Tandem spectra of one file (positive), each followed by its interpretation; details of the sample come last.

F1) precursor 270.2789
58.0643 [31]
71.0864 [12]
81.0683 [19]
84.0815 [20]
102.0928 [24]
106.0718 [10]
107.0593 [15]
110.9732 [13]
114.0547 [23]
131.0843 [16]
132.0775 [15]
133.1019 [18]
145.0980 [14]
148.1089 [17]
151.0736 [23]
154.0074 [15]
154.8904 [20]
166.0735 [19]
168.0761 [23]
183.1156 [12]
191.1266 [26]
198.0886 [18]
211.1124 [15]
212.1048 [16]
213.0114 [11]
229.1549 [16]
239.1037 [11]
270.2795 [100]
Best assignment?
Ion formula probably C17H36NO+. Much of the strong signal is not assigned to this ion. Observed at 1.0 min.

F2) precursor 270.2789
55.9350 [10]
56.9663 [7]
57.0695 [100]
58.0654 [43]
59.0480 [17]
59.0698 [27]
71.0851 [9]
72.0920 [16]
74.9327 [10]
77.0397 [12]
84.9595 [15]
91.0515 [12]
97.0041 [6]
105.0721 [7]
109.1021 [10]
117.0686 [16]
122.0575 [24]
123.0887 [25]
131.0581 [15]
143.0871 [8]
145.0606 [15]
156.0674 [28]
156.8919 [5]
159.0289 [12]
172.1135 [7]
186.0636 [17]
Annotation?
Ion formula C17H36NO+; adduct and structure open. Observed at 1.0 min.

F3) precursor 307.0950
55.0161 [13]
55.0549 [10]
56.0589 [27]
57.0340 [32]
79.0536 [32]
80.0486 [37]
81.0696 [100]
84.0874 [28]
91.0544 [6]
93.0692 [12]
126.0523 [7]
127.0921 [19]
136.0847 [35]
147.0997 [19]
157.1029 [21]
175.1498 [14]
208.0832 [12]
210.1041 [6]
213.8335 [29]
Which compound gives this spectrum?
Fragments with one fitting formula: 93.0692 C7H9+, 91.0544 C7H7+, 81.0696 C6H9+, 80.0486 C5H6N+, 79.0536 C6H7+, 57.0340 C3H5O+, 55.0549 C4H7+. No confident formula. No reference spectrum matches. Observed at 1.0 min.

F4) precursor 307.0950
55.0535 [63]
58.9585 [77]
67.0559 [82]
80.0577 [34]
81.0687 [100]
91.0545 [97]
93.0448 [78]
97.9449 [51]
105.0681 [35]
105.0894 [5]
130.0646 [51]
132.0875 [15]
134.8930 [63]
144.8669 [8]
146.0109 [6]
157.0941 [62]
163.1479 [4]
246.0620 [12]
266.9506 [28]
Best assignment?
Fragments with one fitting formula: 130.0646 C9H8N+, 93.0448 C5H5N2+, 91.0545 C7H7+, 55.0535 C4H7+. Often a marker: 130.0646 (indole methylene), 91.0545 (benzyl or tropylium); isomers are possible. No confident formula. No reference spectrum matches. Observed at 1.0 min.

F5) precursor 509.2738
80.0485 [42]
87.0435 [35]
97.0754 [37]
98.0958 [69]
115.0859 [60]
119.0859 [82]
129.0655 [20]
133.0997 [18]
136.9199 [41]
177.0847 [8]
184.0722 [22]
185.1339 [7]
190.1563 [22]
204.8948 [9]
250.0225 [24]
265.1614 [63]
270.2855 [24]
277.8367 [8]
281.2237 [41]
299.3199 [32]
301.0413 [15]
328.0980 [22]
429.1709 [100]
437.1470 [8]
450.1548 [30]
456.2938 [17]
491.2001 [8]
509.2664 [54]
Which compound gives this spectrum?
Fragments with one fitting formula: 129.0655 C5H9N2O2+, 119.0859 C9H11+, 115.0859 C5H11N2O+, 98.0958 C6H12N+, 97.0754 C5H9N2+, 87.0435 C4H7O2+. No confident formula. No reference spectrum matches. Observed at 1.0 min.

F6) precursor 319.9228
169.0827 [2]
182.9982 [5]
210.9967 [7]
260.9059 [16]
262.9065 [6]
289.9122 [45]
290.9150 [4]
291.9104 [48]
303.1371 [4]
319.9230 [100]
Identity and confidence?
Likely inorganic or metal-containing ion. Confidence 0.65. Observed at 1.0 min.

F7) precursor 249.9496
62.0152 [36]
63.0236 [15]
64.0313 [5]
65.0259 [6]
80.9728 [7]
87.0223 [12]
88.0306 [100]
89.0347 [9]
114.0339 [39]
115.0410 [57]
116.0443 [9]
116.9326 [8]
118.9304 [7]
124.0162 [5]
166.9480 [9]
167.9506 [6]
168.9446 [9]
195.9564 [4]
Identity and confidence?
Likely inorganic or metal-containing ion. A better scan would help confirm this. Confidence 0.78. Observed at 1.1 min.

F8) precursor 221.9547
50.0156 [6]
61.0068 [5]
62.0152 [100]
63.0230 [16] [C5H3+]
64.0179 [4]
74.0156 [6]
76.0177 [7]
87.0226 [21]
88.0306 [84] [C7H4+•]
89.0342 [10]
99.0106 [16]
114.0334 [33]
115.0411 [7]
116.9337 [8] [C3H2Br+]
118.9301 [12]
123.0103 [10]
What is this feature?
Ion formula probably C9H5BrNO+. A better scan would help confirm this. Confidence 0.70. Observed at 1.1 min.

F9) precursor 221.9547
50.0143 [4]
61.0073 [8]
62.0154 [100]
63.0214 [20]
64.0182 [5]
64.0301 [4]
65.0262 [11] [C4H3N+•]
87.0224 [30]
88.0182 [14]
88.0304 [77] [C7H4+•]
89.0339 [11]
98.0137 [5]
99.0102 [16]
114.0338 [38]
115.0404 [30]
116.9330 [12] [C3H2Br+]
118.9311 [13]
123.0100 [6]
124.0161 [6]
168.9469 [6]
Which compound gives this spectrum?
Ion formula probably C9H5BrNO+. A better scan would help confirm this. Confidence 0.70. Observed at 1.1 min.

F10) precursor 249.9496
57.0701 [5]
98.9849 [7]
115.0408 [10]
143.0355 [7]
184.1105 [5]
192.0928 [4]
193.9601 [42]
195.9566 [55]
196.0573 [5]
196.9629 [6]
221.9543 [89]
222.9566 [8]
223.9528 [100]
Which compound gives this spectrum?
Likely inorganic or metal-containing ion. Confidence 0.80. Observed at 1.1 min.

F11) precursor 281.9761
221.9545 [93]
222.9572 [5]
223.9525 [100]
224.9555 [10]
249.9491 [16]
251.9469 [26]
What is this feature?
Likely inorganic or metal-containing ion. Confidence 0.80. Observed at 1.1 min.

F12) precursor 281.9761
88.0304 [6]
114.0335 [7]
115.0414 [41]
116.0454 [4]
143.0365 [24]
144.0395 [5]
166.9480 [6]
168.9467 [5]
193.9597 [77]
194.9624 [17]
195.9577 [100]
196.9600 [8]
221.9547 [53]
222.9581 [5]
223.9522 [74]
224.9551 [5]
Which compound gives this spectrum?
Likely inorganic or metal-containing ion. Confidence 0.80. Observed at 1.1 min.

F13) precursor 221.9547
114.0331 [6]
115.0411 [52] [C8H5N+•]
116.0439 [6]
143.0364 [30] [C9H5NO+•]
166.9484 [22] [C7H4Br+ (C2HNO lost)]
168.9462 [21]
193.9592 [75] [C8H5BrN+ (CO lost)]
194.9616 [10]
195.9574 [100]
196.9597 [6]
221.9541 [21] [C9H5BrNO+ (precursor)]
What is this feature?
Ion formula probably C9H5BrNO+. Confidence 0.63. Observed at 1.1 min.

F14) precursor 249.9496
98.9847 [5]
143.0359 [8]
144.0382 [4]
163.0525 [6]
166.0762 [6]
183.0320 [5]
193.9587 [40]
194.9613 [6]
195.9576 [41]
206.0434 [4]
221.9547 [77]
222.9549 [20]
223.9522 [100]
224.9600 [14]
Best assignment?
Likely inorganic or metal-containing ion. Confidence 0.80. Observed at 1.1 min.

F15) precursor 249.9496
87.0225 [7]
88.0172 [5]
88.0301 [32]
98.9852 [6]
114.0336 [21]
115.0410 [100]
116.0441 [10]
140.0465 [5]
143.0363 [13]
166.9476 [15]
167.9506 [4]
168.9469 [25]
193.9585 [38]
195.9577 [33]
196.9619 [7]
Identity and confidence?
Likely inorganic or metal-containing ion. A better scan would help confirm this. Confidence 0.78. Observed at 1.1 min.

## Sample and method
Organism or sample type: Tunicata
Instrument: 6545 Q-TOF LC/MS
Preparation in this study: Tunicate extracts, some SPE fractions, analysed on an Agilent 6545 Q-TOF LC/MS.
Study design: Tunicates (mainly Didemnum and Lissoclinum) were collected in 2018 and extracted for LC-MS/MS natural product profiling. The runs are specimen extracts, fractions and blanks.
Material: tunicate
Method: Agilent 6545 Q-TOF LC/MS
Study: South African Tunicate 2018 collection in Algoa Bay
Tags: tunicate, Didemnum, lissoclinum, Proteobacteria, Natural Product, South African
